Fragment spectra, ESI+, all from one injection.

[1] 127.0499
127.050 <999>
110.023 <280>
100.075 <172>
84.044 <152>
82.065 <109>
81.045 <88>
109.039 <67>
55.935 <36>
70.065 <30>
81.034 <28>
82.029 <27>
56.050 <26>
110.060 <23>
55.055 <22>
[M+H]+ of C5H6N2O2, probably Thymine, Cc1cnc(O)nc1O. Class: Diazines. (p = 0.84). RT = 27 s.
Possible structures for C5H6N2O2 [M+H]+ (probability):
Thymine, Cc1cnc(O)nc1O: 84%
none of these: 16%
Peaks:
55.055 = C4H7+ (loss of CN2O2)
56.050 = C3H6N+ (loss of C2HNO2)
81.045 = C4H5N2+ (loss of CH2O2)
82.029 = C4H4NO+ (loss of CH3NO)
84.044 = C4H6NO+ (loss of HNCO)
109.039 = C5H5N2O+ (loss of H2O)
110.023 = C5H4NO2+ (loss of NH3)
127.050 = C5H7N2O2+ precursor

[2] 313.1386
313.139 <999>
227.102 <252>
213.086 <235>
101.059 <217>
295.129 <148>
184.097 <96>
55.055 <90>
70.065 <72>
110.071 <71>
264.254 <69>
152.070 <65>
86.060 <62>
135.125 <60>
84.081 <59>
Tentative composition C14H21N2O6+. A better scan would help confirm this. (p = 0.78). RT = 27 s.
Possible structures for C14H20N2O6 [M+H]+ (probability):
CC(C)(C)OC(=O)N1CCCC1C(=O)ON1C(=O)CCC1=O: 12%
none of these: 88%
Peaks:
55.055 = C4H7+
70.065 = C4H8N+
84.081 = C5H10N+
86.060 = C4H8NO+
101.059 = C5H9O2+
152.070 = C8H10NO2+
184.097 = C9H14NO3+
213.086 = C9H13N2O4+
227.102 = C10H15N2O4+ (loss of C4H6O2)
295.129 = C14H19N2O5+ (loss of H2O)
313.139 = C14H21N2O6+ precursor

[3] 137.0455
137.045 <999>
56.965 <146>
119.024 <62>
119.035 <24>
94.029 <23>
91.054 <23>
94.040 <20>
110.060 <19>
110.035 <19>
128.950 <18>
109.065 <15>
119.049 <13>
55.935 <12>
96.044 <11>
The ion is C5H5N4O+. A better scan would help confirm this. RT = 28 s

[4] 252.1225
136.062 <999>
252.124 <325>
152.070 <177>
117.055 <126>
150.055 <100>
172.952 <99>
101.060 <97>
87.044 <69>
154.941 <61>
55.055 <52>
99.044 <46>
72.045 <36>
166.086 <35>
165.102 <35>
Tentative composition C13H18NO4+. A better scan would help confirm this. RT = 29 s

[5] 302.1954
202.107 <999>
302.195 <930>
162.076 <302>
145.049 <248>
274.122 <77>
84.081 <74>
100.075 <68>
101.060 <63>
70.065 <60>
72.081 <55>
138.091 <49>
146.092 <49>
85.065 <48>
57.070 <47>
[M+H]+ of C15H27NO5, probably CC1(C)CC(O)CC(C)(C)N1CCOC(=O)CCC(=O)O. (p = 0.71). RT = 30 s.
Possible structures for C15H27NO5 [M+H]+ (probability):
CC1(C)CC(O)CC(C)(C)N1CCOC(=O)CCC(=O)O: 71%
none of these: 29%
Peaks:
57.070 = C4H9+
70.065 = C4H8N+
72.081 = C4H10N+
84.081 = C5H10N+ tetrahydropyridinium (piperidine type)
85.065 = C5H9O+
100.075 = C5H10NO+
101.060 = C5H9O2+
138.091 = C8H12NO+
145.049 = C6H9O4+ from *CCOC(=O)CCC(=O)O
162.076 = C6H12NO4+
202.107 = C9H16NO4+
302.195 = C15H28NO5+ precursor

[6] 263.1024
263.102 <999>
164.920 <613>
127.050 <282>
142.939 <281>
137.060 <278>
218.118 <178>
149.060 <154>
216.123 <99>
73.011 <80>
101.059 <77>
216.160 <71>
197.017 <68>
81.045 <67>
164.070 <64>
The ion is C13H15N2O4+. A better scan would help confirm this. RT = 30 s

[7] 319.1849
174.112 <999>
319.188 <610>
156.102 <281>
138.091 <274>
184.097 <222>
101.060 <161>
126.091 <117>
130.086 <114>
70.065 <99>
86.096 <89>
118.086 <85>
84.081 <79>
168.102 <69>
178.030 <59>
Fragments with one fitting formula: 174.112 C8H16NO3+, 168.102 C9H14NO2+, 156.102 C8H14NO2+, 138.091 C8H12NO+, 130.086 C6H12NO2+, 126.091 C7H12NO+, 118.086 C5H12NO2+, 101.060 C5H9O2+, 86.096 C5H12N+, 84.081 C5H10N+, 70.065 C4H8N+. Tentative formulas, best first: C14H27N2O6+ (score 0.36, explains 88%). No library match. RT = 30 s

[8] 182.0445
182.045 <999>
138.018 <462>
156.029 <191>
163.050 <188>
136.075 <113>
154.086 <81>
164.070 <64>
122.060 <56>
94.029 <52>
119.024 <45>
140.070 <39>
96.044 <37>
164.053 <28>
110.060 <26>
Tentative composition C8H8NO4+. (p = 0.62). RT = 30 s.
Peaks:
94.029 = C5H4NO+ (loss of C3H4O3)
96.044 = C5H6NO+ (loss of C3H2O3)
110.060 = C6H8NO+ (loss of C2O3)
138.018 = C6H4NO3+ (loss of C2H4O)
156.029 = C6H6NO4+ (loss of C2H2)
182.045 = C8H8NO4+ precursor

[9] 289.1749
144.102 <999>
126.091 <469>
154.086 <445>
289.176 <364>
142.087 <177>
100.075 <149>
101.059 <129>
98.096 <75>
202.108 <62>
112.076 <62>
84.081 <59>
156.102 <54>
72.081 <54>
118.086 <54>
Tentative composition C13H25N2O5+. (p = 0.51). RT = 31 s.
Peaks:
72.081 = C4H10N+
84.081 = C5H10N+
98.096 = C6H12N+
100.075 = C5H10NO+
101.059 = C5H9O2+
112.076 = C6H10NO+
118.086 = C5H12NO2+
126.091 = C7H12NO+
142.087 = C7H12NO2+
144.102 = C7H14NO2+
154.086 = C8H12NO2+
156.102 = C8H14NO2+
289.176 = C13H25N2O5+ precursor

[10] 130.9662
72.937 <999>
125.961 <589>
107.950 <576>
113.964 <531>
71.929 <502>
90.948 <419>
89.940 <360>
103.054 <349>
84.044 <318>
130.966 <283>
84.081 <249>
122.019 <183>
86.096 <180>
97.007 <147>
Reads as iron adduct ion (FeC2H5NO2+). (p = 0.97). RT = 31 s

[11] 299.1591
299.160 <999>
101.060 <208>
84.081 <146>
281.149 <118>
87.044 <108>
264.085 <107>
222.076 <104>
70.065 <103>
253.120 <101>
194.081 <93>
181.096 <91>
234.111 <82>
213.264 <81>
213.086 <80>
The ion is C14H23N2O5+. A better scan would help confirm this. (p = 0.91). RT = 32 s.
Peaks:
70.065 = C4H8N+
84.081 = C5H10N+
87.044 = C4H7O2+
101.060 = C5H9O2+
181.096 = C9H13N2O2+
194.081 = C10H12NO3+
213.086 = C9H13N2O4+ (loss of C5H10O)
222.076 = C11H12NO4+ (loss of C3H11NO)
281.149 = C14H21N2O4+ (loss of H2O)
299.160 = C14H23N2O5+ precursor

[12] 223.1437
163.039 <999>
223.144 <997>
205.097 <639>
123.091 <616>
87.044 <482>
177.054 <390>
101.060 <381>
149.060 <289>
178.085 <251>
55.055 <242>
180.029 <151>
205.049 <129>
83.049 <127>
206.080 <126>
Tentative composition C12H19N2O2+. A better scan would help confirm this. (p = 0.90). RT = 32 s.
Peaks:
55.055 = C4H7+
83.049 = C5H7O+
87.044 = C4H7O2+
101.060 = C5H9O2+
123.091 = C7H11N2+
149.060 = C9H9O2+ (loss of C3H10N2)
178.085 = C10H12NO2+ (loss of C2H7N)
223.144 = C12H19N2O2+ precursor

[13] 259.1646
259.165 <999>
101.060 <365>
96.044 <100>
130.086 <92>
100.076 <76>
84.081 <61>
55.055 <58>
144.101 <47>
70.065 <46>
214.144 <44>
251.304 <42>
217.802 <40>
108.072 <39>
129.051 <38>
The ion is C12H23N2O4+. A better scan would help confirm this. (p = 0.95). RT = 35 s.
Peaks:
55.055 = C4H7+
70.065 = C4H8N+
84.081 = C5H10N+
96.044 = C5H6NO+
100.076 = C5H10NO+
101.060 = C5H9O2+
130.086 = C6H12NO2+
144.101 = C7H14NO2+
214.144 = C11H20NO3+ (loss of CH3NO)
259.165 = C12H23N2O4+ precursor

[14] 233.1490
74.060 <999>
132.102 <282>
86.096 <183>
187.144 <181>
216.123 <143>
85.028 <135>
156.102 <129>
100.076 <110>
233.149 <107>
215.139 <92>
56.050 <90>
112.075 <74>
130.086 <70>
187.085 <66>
Likely formula C10H20N2O4 ([M+H]+, ion C10H21N2O4+). (p = 0.94). RT = 35 s.
Possible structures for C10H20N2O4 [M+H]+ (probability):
Threonylleucine, CC(C)CC(NC(=O)C(N)C(C)O)C(=O)O: 30%
Thr-Ile, CCC(C)C(NC(=O)C(N)C(C)O)C(=O)O: 10%
none of these: 60%
Peaks:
56.050 = C3H6N+
74.060 = C3H8NO+
85.028 = C4H5O2+
86.096 = C5H12N+
100.076 = C5H10NO+
112.075 = C6H10NO+
130.086 = C6H12NO2+
132.102 = C6H14NO2+
156.102 = C8H14NO2+ (loss of C2H7NO2)
187.144 = C9H19N2O2+ (loss of CH2O2)
215.139 = C10H19N2O3+ (loss of H2O)
216.123 = C10H18NO4+ (loss of NH3)
233.149 = C10H21N2O4+ precursor

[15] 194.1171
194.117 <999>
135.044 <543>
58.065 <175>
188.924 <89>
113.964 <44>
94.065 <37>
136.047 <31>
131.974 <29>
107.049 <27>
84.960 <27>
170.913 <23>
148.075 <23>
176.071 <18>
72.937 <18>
[M]+ of C11H16NO2; best candidate, uncertain: (4-carboxyphenyl)methyl-trimethylazanium, C[N+](C)(C)Cc1ccc(C(=O)O)cc1. (p = 0.54). RT = 36 s.
Possible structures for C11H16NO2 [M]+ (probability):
(4-carboxyphenyl)methyl-trimethylazanium, C[N+](C)(C)Cc1ccc(C(=O)O)cc1: 54%
(3-carboxyphenyl)methyl-trimethylazanium, C[N+](C)(C)Cc1cccc(C(=O)O)c1: 6%
none of these: 40%
Peaks:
58.065 = C3H8N+
94.065 = C6H8N+
107.049 = C7H7O+ (loss of C4H9NO)
135.044 = C8H7O2+ (loss of C3H9N)
148.075 = C9H10NO+ (loss of C2H6O)
194.117 = C11H16NO2+ precursor

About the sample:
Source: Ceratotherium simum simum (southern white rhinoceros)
MS platform: Q Exactive
Sex: female
Extract: methanol-water (1:1)
Setting: zoo
Material: feces
Latitude and longitude as deposited: 32.88 N, 117.23 W
Method: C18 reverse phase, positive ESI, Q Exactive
Health: healthy
Study: SD Zoo - Rhino fecal samples 2019
